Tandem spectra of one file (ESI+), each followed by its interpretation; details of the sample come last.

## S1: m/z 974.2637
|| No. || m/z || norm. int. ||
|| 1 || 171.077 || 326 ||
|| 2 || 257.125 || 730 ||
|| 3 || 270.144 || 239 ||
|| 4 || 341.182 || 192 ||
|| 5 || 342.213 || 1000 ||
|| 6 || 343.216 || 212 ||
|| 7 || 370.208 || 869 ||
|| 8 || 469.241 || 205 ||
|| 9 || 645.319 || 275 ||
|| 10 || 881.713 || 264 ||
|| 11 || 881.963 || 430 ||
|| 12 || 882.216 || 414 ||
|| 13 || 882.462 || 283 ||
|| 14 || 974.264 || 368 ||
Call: Fragments with one fitting formula: 171.077 C7H11N2O3+. It comes off at 234 s.

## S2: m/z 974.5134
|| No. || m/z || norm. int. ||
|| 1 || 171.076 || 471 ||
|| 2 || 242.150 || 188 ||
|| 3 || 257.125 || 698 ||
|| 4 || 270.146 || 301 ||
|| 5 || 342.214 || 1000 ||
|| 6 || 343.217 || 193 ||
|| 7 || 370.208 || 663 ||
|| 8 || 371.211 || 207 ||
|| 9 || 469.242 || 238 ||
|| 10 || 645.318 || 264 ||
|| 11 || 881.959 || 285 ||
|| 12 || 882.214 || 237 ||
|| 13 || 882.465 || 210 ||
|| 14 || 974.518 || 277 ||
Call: Fragments with one fitting formula: 171.076 C7H11N2O3+. It comes off at 235 s.

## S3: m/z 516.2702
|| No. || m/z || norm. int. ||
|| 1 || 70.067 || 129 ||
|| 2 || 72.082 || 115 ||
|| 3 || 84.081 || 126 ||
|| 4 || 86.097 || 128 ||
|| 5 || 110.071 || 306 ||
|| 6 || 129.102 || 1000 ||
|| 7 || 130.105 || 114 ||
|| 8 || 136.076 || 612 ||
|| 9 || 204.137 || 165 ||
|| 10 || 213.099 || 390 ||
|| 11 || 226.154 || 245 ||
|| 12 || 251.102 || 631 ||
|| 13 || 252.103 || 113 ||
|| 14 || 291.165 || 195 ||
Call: Fragments with one fitting formula: 136.076 C8H10NO+, 129.102 C6H13N2O+, 110.071 C5H8N3+, 86.097 C5H12N+, 84.081 C5H10N+. It comes off at 236 s.

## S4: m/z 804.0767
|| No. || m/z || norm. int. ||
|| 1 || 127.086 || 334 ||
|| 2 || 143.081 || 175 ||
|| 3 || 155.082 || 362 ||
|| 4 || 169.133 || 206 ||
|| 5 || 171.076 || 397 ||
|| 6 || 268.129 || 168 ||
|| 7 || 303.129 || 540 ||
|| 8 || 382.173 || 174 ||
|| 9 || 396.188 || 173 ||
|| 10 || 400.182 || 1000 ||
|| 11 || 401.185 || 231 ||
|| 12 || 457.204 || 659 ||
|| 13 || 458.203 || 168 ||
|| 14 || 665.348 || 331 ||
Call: Fragments with one fitting formula: 171.076 C7H11N2O3+, 155.082 C7H11N2O2+, 127.086 C6H11N2O+. It comes off at 238 s.

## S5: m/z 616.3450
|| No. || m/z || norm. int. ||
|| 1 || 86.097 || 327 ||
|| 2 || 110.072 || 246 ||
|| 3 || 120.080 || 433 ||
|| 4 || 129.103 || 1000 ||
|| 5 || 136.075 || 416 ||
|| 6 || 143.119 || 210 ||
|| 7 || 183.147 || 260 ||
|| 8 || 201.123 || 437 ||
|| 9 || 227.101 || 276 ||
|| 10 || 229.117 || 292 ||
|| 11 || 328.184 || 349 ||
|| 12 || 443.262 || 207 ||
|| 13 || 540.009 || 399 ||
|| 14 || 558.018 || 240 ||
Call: Fragments with one fitting formula: 129.103 C6H13N2O+, 86.097 C5H12N+. It comes off at 241 s.

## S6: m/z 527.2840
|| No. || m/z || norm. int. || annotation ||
|| 1 || 84.081 || 247 || C5H10N+ ||
|| 2 || 86.097 || 193 || C5H12N+ ||
|| 3 || 104.054 || 247 ||  ||
|| 4 || 110.071 || 83 || C5H8N3+ ||
|| 5 || 120.079 || 99 || C6H11NNa+ ||
|| 6 || 129.102 || 1000 || C6H13N2O+ ||
|| 7 || 130.104 || 95 ||  ||
|| 8 || 136.076 || 101 || C8H10NO+ ||
|| 9 || 146.064 || 278 ||  ||
|| 10 || 159.075 || 136 ||  ||
|| 11 || 174.058 || 219 ||  ||
|| 12 || 244.126 || 94 || C8H19N3NaO4+ ||
|| 13 || 257.202 || 91 || C17H25N2+ ||
|| 14 || 260.109 || 124 ||  ||
Call: Best ion formula, uncertain: C26H40N4NaO6+. This ion alone may not settle the call. (p = 0.71). It comes off at 243 s.

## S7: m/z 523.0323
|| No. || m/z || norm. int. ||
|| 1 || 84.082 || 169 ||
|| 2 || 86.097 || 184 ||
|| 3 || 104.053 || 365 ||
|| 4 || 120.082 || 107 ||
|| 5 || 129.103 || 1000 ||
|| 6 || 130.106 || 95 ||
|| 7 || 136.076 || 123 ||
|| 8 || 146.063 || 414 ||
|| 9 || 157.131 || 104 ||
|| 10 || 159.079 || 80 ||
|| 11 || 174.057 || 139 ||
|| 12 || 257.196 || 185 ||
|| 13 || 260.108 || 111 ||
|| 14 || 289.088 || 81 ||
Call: Fragments with one fitting formula: 136.076 C8H10NO+, 120.082 C8H10N+, 86.097 C5H12N+. It comes off at 243 s.

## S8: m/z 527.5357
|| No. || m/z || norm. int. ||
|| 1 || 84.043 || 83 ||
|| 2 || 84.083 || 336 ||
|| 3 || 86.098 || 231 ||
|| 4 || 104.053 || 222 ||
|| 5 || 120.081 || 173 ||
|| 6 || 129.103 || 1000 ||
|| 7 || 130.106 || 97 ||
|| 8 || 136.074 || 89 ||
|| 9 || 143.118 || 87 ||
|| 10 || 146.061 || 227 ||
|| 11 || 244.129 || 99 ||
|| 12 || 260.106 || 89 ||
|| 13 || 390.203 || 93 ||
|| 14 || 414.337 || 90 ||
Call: Fragments with one fitting formula: 143.118 C7H15N2O+, 129.103 C6H13N2O+, 120.081 C8H10N+. It comes off at 244 s.

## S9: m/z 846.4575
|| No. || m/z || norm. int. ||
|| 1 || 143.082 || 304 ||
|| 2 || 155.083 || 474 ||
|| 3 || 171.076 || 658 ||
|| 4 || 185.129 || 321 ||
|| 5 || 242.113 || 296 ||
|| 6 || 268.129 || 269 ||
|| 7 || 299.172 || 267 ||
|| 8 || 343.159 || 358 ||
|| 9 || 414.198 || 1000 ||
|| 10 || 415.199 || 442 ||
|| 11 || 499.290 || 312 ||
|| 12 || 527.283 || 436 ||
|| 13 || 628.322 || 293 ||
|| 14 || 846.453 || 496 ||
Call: Fragments with one fitting formula: 171.076 C7H11N2O3+, 143.082 C6H11N2O2+. It comes off at 245 s.

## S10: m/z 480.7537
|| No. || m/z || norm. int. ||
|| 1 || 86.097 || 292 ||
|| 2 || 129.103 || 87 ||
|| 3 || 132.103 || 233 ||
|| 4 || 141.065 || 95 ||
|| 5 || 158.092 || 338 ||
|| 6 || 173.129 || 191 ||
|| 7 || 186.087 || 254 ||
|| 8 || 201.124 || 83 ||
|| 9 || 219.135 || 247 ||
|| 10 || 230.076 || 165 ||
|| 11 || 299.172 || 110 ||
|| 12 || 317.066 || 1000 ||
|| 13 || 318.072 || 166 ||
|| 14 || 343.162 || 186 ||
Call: Fragments with one fitting formula: 86.097 C5H12N+. It comes off at 252 s.

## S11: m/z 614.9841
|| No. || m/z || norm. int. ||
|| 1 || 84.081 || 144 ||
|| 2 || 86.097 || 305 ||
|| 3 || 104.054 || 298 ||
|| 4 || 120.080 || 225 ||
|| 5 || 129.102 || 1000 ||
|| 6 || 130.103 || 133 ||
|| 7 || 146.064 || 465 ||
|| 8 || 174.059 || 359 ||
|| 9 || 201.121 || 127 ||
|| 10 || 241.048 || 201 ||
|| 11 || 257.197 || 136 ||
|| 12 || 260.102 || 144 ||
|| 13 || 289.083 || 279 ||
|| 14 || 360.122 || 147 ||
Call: Fragments with one fitting formula: 129.102 C6H13N2O+, 120.080 C8H10N+, 84.081 C5H10N+. It comes off at 255 s.

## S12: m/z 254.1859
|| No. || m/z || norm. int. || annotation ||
|| 1 || 114.066 || 477 || C4H8N3O+ ||
|| 2 || 128.145 || 52 ||  ||
|| 3 || 165.137 || 398 ||  ||
|| 4 || 166.142 || 77 ||  ||
|| 5 || 208.180 || 228 ||  ||
|| 6 || 210.164 || 126 ||  ||
|| 7 || 236.176 || 1000 || C13H22N3O+ ||
|| 8 || 237.183 || 66 ||  ||
|| 9 || 254.187 || 217 || precursor ||
Call: C13H24N3O2+; most likely C13H23N3O2 as [M+H]+. No structure assigned. (p = 0.78). It comes off at 259 s.

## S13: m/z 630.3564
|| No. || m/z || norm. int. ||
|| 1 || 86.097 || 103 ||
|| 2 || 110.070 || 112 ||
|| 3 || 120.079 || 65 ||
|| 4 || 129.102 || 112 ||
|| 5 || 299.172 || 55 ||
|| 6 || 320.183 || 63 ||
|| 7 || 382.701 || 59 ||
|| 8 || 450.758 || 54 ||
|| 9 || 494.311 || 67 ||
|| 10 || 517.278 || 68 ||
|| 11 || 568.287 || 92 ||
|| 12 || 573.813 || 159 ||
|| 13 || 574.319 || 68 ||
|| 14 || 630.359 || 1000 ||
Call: Fragments with one fitting formula: 86.097 C5H12N+. It comes off at 266 s.

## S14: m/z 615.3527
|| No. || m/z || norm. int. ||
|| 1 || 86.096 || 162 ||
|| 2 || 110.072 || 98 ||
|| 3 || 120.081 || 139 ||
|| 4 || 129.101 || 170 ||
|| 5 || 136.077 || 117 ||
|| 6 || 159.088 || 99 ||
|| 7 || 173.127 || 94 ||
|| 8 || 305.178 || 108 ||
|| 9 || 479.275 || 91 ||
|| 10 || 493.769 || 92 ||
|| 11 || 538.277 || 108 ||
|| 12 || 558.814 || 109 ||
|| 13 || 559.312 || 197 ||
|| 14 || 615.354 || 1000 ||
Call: Fragments with one fitting formula: 120.081 C8H10N+, 86.096 C5H12N+. It comes off at 270 s.

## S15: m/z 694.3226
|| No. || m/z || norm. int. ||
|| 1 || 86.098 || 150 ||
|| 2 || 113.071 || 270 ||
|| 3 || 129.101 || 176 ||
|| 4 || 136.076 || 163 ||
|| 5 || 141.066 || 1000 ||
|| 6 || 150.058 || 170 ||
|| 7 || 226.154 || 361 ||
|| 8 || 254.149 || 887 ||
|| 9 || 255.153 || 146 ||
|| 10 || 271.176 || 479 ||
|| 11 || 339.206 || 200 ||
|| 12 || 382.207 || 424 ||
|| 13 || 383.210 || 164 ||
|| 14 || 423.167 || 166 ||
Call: Fragments with one fitting formula: 141.066 C6H9N2O2+, 136.076 C8H10NO+, 113.071 C5H9N2O+. It comes off at 270 s.

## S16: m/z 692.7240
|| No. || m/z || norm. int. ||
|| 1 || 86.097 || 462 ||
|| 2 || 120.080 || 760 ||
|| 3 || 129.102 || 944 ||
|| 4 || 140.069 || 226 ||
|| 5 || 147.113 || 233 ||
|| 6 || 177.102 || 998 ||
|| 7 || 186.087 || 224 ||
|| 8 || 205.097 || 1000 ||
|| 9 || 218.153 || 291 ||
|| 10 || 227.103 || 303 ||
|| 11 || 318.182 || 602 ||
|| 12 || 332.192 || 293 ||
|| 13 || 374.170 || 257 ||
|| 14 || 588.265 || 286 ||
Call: Fragments with one fitting formula: 147.113 C6H15N2O2+, 129.102 C6H13N2O+, 120.080 C8H10N+, 86.097 C5H12N+. It comes off at 275 s.

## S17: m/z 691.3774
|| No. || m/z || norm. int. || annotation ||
|| 1 || 84.081 || 150 || C5H10N+ ||
|| 2 || 86.096 || 153 || C5H12N+ ||
|| 3 || 115.088 || 262 ||  ||
|| 4 || 120.081 || 185 || C8H10N+ ||
|| 5 || 129.102 || 1000 || C6H13N2O+ ||
|| 6 || 159.092 || 368 || C10H11N2+ ||
|| 7 || 198.123 || 281 || C9H16N3O2+ ||
|| 8 || 212.092 || 179 || C10H14NO4+ ||
|| 9 || 226.118 || 456 || C8H14N6O2+• ||
|| 10 || 246.147 || 175 || C11H16N7+ ||
|| 11 || 283.139 || 283 ||  ||
|| 12 || 374.238 || 392 || C14H30N8O4+• ||
|| 13 || 683.368 || 169 ||  ||
|| 14 || 691.378 || 722 || precursor ||
Call: Best ion formula, uncertain: C32H51N8O9+. (p = 0.54). It comes off at 278 s.

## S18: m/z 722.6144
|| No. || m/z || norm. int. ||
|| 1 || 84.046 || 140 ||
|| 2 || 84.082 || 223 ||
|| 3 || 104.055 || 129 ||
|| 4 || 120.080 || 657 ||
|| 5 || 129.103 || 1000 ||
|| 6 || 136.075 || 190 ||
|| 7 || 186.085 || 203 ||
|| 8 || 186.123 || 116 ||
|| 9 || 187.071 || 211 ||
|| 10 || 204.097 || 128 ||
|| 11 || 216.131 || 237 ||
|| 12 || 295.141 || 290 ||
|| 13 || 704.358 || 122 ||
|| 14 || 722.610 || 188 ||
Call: Not annotated. It comes off at 288 s.

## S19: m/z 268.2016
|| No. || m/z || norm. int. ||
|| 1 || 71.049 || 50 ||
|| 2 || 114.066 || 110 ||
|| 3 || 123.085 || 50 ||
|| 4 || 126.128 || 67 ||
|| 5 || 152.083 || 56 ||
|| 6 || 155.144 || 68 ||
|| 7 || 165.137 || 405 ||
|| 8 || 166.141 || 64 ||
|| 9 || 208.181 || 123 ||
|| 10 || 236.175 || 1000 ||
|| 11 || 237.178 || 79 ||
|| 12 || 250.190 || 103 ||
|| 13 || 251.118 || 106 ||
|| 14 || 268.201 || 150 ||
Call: Losses from the precursor: H2O to 250.190, CH4O to 236.175, C2H4O2 to 208.181. Fragments with one fitting formula: 126.128 C8H16N+, 114.066 C4H8N3O+, 71.049 C4H7O+. It comes off at 293 s.

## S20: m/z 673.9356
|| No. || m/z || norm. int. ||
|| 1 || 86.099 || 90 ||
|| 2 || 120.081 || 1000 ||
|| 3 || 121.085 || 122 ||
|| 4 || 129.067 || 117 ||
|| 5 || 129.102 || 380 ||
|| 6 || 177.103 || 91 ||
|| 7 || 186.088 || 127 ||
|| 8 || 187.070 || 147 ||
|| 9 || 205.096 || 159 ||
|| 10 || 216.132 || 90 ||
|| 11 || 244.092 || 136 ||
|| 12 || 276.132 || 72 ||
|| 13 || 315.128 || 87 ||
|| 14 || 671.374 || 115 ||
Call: Fragments with one fitting formula: 129.102 C6H13N2O+, 120.081 C8H10N+. It comes off at 294 s.

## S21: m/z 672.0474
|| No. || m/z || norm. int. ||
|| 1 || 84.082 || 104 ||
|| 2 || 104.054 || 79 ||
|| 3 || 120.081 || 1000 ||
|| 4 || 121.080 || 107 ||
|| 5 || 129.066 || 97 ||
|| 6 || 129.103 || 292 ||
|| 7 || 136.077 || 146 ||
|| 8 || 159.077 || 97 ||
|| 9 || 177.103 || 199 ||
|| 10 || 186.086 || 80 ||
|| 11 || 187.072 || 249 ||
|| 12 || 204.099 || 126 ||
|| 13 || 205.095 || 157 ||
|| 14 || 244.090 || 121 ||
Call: Fragments with one fitting formula: 129.103 C6H13N2O+, 129.066 C5H9N2O2+, 120.081 C8H10N+. It comes off at 295 s.

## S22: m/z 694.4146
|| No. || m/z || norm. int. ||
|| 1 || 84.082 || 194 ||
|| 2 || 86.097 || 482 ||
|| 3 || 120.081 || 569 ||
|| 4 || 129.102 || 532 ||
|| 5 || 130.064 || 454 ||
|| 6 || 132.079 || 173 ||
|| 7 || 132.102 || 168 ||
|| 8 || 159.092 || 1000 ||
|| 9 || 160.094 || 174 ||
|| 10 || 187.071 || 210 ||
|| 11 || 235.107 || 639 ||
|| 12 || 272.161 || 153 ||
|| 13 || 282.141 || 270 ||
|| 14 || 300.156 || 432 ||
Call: Fragments with one fitting formula: 159.092 C10H11N2+, 132.102 C6H14NO2+, 129.102 C6H13N2O+, 120.081 C8H10N+, 86.097 C5H12N+. It comes off at 299 s.

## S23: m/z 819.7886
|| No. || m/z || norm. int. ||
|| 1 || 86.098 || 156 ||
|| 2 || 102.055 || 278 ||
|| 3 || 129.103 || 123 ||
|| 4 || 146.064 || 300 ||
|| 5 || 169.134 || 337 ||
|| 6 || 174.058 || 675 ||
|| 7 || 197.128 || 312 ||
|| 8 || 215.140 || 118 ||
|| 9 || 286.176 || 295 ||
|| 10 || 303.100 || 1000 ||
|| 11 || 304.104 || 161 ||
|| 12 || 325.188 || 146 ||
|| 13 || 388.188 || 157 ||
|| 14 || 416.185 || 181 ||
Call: Fragments with one fitting formula: 169.134 C9H17N2O+, 102.055 C4H8NO2+. It comes off at 302 s.

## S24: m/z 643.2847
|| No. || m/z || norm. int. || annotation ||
|| 1 || 152.070 || 121 ||  ||
|| 2 || 188.091 || 400 ||  ||
|| 3 || 265.007 || 182 ||  ||
|| 4 || 283.018 || 490 || C6H13NaO9P+ ||
|| 5 || 337.274 || 938 || C21H37O3+ ||
|| 6 || 338.276 || 161 ||  ||
|| 7 || 361.275 || 157 || C23H37O3+ ||
|| 8 || 463.222 || 389 || C23H37NaO6P+ ||
|| 9 || 464.226 || 102 ||  ||
|| 10 || 481.233 || 181 || C23H39NaO7P+ ||
|| 11 || 556.304 || 321 ||  ||
|| 12 || 557.306 || 144 ||  ||
|| 13 || 604.320 || 97 ||  ||
|| 14 || 643.286 || 1000 || precursor ||
Call: C29H49NaO12P+; most likely C29H49O12P as [M+Na]+. No structure assigned. Class: Glycerophospholipids. (p = 0.95). It comes off at 396 s.

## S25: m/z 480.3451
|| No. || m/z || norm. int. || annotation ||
|| 1 || 104.107 || 120 || C5H14NO+ ||
|| 2 || 125.000 || 46 || C2H6O4P+ ||
|| 3 || 155.010 || 34 ||  ||
|| 4 || 173.020 || 33 ||  ||
|| 5 || 184.073 || 188 || C5H15NO4P+ ||
|| 6 || 216.064 || 31 ||  ||
|| 7 || 263.236 || 40 || C18H31O+ ||
|| 8 || 306.279 || 198 ||  ||
|| 9 || 307.283 || 39 ||  ||
|| 10 || 337.273 || 1000 || C21H37O3+ ||
|| 11 || 338.277 || 240 ||  ||
|| 12 || 480.345 || 82 || precursor ||
Call: A weak lead: LPE O-19:1, C24H50NO6P, [M+H]+. (p = 0.66). It comes off at 406 s.

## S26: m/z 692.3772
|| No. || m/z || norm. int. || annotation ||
|| 1 || 122.060 || 124 || C7H8NO+ ||
|| 2 || 140.071 || 124 || C7H10NO2+ ||
|| 3 || 152.071 || 196 || C8H10NO2+ ||
|| 4 || 188.092 || 597 || C8H14NO4+ ||
|| 5 || 206.100 || 165 ||  ||
|| 6 || 220.037 || 105 || C7H11NO5P+ ||
|| 7 || 294.073 || 121 || C10H17NO7P+ ||
|| 8 || 389.305 || 1000 || C25H41O3+ ||
|| 9 || 390.308 || 273 ||  ||
|| 10 || 590.326 || 179 || C32H49NO7P+ ||
|| 11 || 591.328 || 90 || C29H52O10P+ ||
|| 12 || 608.334 || 450 || C32H51NO8P+ ||
|| 13 || 609.339 || 202 ||  ||
|| 14 || 638.346 || 106 || C33H53NO9P+ ||
Call: Best ion formula, uncertain: C33H59NO12P+. A better scan would help confirm this. (p = 0.71). It comes off at 426 s.

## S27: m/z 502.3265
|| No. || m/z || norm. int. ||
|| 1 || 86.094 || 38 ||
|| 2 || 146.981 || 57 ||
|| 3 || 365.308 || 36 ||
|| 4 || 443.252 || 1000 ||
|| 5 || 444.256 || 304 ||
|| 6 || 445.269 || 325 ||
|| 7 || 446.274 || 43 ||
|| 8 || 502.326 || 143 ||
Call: Ion formula C24H50NNaO6P+; adduct and structure open. It comes off at 437 s.

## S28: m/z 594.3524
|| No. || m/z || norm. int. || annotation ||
|| 1 || 86.099 || 36 ||  ||
|| 2 || 104.107 || 211 || C5H14NO+ ||
|| 3 || 146.982 || 131 || C2H5NaO4P+ ||
|| 4 || 184.075 || 71 || C12H10NO+ ||
|| 5 || 389.305 || 77 || C25H41O3+ ||
|| 6 || 480.350 || 38 ||  ||
|| 7 || 491.259 || 32 ||  ||
|| 8 || 535.221 || 62 ||  ||
|| 9 || 535.279 || 1000 || C27H45NaO7P+ ||
|| 10 || 536.282 || 373 ||  ||
|| 11 || 537.284 || 40 ||  ||
|| 12 || 594.353 || 180 || precursor ||
Call: A weak lead: LPC 22:4, C30H54NO7P, [M+Na]+. (p = 0.53). It comes off at 438 s.

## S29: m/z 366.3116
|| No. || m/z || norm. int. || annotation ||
|| 1 || 95.087 || 44 ||  ||
|| 2 || 114.068 || 86 ||  ||
|| 3 || 224.233 || 32 ||  ||
|| 4 || 253.251 || 37 ||  ||
|| 5 || 263.247 || 190 ||  ||
|| 6 || 264.254 || 36 ||  ||
|| 7 || 306.288 || 32 ||  ||
|| 8 || 308.269 || 32 ||  ||
|| 9 || 334.285 || 1000 || C20H36N3O+ ||
|| 10 || 335.290 || 191 ||  ||
|| 11 || 366.311 || 179 || precursor ||
Call: C21H40N3O2+; most likely C21H39N3O2 as [M+H]+. No structure assigned. (p = 0.70). It comes off at 446 s.

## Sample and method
Source given for the study: food metagenome
MS platform: maXis
Method: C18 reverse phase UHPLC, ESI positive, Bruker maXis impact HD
Project: GFOP - Food - Beverage - Data set 1
Repository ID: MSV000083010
